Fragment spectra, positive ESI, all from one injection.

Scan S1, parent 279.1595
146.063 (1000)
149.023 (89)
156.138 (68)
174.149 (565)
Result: Ion formula C16H23O4+; adduct and structure open. A better scan would help confirm this. Much of the strong signal is not assigned to this ion. tR 3.1 min.

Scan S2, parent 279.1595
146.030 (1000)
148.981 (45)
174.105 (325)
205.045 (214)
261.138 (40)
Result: Ion formula C16H23O4+; adduct and structure open. A better scan would help confirm this. Much of the strong signal is not assigned to this ion. tR 3.1 min.

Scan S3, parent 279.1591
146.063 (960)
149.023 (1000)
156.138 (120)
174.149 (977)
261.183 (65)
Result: Ion formula C16H23O4+; adduct and structure open. A better scan would help confirm this. tR 3.2 min.

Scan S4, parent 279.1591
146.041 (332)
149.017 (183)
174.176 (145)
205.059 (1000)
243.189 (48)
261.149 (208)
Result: Precursor loses H2O to 261.149. Ion formula C16H23O4+; adduct and structure open. A better scan would help confirm this. Much of the strong signal is not assigned to this ion. tR 3.2 min.

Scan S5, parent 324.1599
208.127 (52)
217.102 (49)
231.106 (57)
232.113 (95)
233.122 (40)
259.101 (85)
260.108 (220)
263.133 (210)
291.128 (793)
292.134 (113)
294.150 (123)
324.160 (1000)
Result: Precursor loses CH2O to 294.150. Tentative formulas, best first: C17H23FNO4+ (95% of fragment height). tR 3.3 min.

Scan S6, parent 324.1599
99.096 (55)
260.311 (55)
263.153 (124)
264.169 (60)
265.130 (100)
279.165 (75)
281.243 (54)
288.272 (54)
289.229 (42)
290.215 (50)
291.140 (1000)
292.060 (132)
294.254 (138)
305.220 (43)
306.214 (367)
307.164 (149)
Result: Ion formula probably C20H22NO3+. tR 3.3 min.

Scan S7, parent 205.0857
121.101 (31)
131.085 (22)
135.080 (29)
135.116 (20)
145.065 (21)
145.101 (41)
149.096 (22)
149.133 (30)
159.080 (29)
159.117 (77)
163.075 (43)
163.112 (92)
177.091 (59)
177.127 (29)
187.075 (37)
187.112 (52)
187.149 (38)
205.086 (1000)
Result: Precursor loses H2O to 187.075, CO to 177.091, C2H2O to 163.075, CH2O2 to 159.080. Ion formula probably C12H13O3+. tR 3.3 min.

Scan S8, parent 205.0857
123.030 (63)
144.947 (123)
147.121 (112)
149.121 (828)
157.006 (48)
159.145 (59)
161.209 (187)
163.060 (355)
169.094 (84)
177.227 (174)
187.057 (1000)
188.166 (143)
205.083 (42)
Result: Ion formula probably C12H13O3+. A better scan would help confirm this. Much of the strong signal is not assigned to this ion. tR 3.3 min.

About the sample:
Species: Homo sapiens
MS platform: LTQ Velos ETD
Method: LC-MS/MS lipidomics, positive mode
Clinical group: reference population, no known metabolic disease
Material: cerebrospinal fluid
Data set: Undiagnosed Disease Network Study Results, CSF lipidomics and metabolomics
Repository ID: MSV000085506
